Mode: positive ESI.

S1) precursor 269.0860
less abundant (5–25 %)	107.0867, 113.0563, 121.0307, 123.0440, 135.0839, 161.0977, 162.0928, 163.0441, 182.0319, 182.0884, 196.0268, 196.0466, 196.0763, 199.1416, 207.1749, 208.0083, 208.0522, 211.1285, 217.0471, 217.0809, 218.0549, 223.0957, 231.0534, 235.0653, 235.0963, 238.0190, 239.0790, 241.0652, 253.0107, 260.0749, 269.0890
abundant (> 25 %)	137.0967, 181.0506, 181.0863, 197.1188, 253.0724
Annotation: Small ions: 137.0967 C9H13O+, 123.0440 C7H7O2+. Elutes at 5.3 min.

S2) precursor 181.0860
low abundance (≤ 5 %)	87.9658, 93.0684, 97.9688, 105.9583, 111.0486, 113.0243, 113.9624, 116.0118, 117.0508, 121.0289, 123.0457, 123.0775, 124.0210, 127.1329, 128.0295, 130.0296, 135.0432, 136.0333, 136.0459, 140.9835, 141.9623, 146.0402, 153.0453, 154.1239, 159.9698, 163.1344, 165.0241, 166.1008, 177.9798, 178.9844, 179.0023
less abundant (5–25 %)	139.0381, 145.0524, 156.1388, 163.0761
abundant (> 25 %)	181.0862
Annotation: Mass differences fit H2O to 163.0761, C3H6 to 139.0381, C2H6O to 135.0432. Ion formula C10H13O3+; adduct and structure open. Elutes at 5.3 min.

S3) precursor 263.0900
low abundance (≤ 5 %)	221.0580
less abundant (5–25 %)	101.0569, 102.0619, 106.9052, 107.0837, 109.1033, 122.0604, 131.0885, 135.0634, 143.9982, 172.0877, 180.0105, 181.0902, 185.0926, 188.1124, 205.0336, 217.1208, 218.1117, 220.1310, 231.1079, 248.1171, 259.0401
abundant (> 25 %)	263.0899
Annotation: Ion formula probably C12H16NaO5+. A better scan would help confirm this. Elutes at 5.3 min.

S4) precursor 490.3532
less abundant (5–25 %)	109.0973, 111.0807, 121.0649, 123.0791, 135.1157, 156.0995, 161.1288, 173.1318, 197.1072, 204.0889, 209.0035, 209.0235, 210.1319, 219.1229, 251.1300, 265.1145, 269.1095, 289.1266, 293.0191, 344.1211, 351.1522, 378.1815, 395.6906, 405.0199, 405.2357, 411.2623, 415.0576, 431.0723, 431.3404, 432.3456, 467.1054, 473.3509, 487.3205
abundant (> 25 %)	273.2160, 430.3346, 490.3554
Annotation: Small ions: 161.1288 C7H17N2O2+, 121.0649 C8H9O+, 111.0807 C7H11O+. Elutes at 5.3 min.

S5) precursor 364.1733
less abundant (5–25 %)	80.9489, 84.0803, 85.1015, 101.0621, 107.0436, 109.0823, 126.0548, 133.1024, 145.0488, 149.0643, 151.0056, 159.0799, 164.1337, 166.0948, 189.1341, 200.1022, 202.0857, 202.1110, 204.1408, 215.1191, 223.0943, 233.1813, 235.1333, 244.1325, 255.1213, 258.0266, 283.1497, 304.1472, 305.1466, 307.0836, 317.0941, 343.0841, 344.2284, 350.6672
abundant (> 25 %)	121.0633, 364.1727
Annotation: Ion formula probably C17H27NNaO6+. Another ion of the same compound would help confirm this. Elutes at 5.8 min.

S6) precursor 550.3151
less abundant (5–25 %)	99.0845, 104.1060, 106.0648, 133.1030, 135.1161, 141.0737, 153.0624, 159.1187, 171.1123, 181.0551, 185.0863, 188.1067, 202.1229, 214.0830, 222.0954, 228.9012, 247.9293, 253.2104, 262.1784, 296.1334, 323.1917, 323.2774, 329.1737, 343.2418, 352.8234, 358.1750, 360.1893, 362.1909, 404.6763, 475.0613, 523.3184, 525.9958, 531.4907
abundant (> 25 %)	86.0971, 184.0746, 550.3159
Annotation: Ion formula C26H49NO9P+; adduct and structure open. A better scan would help confirm this. Elutes at 5.9 min.

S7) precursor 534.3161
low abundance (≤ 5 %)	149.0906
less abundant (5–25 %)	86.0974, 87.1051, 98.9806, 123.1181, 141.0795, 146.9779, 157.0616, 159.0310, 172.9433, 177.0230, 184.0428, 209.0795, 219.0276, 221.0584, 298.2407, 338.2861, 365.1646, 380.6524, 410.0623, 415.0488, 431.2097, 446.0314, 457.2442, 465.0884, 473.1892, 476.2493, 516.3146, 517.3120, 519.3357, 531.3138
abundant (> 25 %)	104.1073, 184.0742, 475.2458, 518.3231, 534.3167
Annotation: Ion formula probably C24H50NNaO8P+. A better scan would help confirm this. Elutes at 5.9 min.

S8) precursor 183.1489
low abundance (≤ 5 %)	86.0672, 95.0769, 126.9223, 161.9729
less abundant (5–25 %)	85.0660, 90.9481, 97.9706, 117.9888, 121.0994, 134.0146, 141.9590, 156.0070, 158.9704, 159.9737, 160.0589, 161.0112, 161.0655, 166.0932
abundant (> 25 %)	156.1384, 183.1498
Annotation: Mass differences fit HCN to 156.1384. Ion C10H19N2O+, likely [M+H]+ of C10H18N2O; structure open. A better scan would help confirm this. Elutes at 6.0 min.

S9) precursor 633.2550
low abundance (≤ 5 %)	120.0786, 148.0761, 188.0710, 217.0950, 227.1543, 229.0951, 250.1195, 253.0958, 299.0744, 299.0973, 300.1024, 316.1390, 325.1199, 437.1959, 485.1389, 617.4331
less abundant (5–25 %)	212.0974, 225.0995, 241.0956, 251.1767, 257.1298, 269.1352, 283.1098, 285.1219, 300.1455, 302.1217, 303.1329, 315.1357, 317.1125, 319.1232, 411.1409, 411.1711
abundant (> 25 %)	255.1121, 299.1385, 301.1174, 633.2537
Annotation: Ion formula probably C33H37N4O9+. The call may need more than this one scan. Elutes at 6.0 min.

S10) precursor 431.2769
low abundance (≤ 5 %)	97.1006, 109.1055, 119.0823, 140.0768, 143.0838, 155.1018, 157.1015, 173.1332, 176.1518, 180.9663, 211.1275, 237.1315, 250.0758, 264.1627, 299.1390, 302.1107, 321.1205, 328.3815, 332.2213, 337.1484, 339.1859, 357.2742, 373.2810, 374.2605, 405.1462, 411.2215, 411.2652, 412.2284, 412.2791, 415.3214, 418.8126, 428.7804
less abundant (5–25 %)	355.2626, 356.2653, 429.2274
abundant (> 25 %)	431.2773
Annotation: Ion formula probably C24H40NaO5+. Elutes at 6.1 min.

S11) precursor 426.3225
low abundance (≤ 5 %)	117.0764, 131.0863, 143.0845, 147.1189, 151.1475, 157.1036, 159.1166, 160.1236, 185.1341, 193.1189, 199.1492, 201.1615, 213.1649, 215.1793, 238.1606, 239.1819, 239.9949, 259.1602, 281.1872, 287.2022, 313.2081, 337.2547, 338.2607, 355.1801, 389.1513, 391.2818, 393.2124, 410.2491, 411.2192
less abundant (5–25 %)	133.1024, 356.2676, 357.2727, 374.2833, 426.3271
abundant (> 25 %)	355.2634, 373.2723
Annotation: [M+NH4]+ of C24H40O5; a weak lead is cholic acid, CC(CCC(=O)O)C1CCC2C3C(O)CC4CC(O)CCC4(C)C3CC(O)C12C or something close to it. A better scan would help confirm this. Elutes at 6.1 min.
Candidates for C24H40O5 [M+NH4]+, with the chance of each: cholic acid, CC(CCC(=O)O)C1CCC2C3C(O)CC4CC(O)CCC4(C)C3CC(O)C12C, p=0.08; 1,3,12-Trihydroxycholan-24-oic acid, CC(CCC(=O)O)C1CCC2C3CCC4CC(O)CC(O)C4(C)C3CC(O)C12C, p=0.06; 1beta,3alpha,7alpha-Trihydroxy-5beta-cholan-24-oic Acid, CC(CCC(=O)O)C1CCC2C3C(O)CC4CC(O)CC(O)C4(C)C3CCC12C, p=0.04; avicholic acid, CC(CCC(=O)O)C1C(O)CC2C3C(O)CC4CC(O)CCC4(C)C3CCC21C, p=0.03; other, p=0.79

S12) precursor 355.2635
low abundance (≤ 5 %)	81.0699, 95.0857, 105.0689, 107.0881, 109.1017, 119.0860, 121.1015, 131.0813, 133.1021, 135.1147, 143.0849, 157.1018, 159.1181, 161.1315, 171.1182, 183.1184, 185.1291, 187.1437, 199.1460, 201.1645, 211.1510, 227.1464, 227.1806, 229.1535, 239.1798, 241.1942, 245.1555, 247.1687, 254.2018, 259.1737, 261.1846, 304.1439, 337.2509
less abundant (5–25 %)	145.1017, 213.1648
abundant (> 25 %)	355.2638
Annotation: Ion formula C24H35O2+; adduct and structure open. Elutes at 6.1 min.

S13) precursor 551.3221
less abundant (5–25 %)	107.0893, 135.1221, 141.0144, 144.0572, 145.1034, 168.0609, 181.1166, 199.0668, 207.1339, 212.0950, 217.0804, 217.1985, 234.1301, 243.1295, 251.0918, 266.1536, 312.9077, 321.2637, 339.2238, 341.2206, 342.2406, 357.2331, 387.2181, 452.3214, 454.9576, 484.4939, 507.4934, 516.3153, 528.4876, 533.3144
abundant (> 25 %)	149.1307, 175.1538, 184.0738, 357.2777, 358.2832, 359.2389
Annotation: Ion formula C30H47O9+; adduct and structure open. A better scan would help confirm this. Much of the strong signal is not assigned to this ion. Elutes at 6.1 min.

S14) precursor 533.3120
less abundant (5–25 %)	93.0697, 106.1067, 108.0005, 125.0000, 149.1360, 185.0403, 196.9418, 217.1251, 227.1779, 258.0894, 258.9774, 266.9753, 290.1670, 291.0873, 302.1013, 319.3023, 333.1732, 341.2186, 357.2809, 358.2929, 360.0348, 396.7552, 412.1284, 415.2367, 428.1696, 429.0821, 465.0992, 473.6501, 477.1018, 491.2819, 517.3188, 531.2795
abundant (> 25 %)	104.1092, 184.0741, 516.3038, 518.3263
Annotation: Mass differences fit C6H8O6 to 357.2809. Small ions: 93.0697 C7H9+. Elutes at 6.1 min.

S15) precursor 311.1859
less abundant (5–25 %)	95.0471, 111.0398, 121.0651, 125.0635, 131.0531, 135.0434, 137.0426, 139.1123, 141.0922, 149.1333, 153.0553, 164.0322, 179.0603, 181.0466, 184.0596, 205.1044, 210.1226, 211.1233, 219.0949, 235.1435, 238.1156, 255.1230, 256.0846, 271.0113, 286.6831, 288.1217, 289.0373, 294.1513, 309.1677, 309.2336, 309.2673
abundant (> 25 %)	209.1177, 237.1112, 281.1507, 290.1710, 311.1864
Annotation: Mass differences fit C4H8 to 255.1230, C6H10O5 to 149.1333. Ion formula probably C17H27O5+. A better scan would help confirm this. Much of the strong signal is not assigned to this ion. Elutes at 6.3 min.

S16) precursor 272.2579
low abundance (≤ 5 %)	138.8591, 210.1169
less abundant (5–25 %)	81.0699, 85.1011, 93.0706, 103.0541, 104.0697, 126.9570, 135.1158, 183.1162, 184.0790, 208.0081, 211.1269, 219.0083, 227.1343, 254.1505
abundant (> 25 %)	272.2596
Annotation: Ion formula probably C16H34NO2+. A better scan would help confirm this. Elutes at 6.3 min.

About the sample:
Sample origin: Homo sapiens
Instrument: maXis 4G
Study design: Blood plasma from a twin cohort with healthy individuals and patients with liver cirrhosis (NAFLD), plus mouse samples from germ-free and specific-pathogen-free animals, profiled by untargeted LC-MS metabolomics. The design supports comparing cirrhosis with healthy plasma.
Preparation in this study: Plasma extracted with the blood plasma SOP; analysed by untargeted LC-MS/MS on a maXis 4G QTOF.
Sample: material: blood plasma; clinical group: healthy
Title: Nobel twin study blood plasma
Accession: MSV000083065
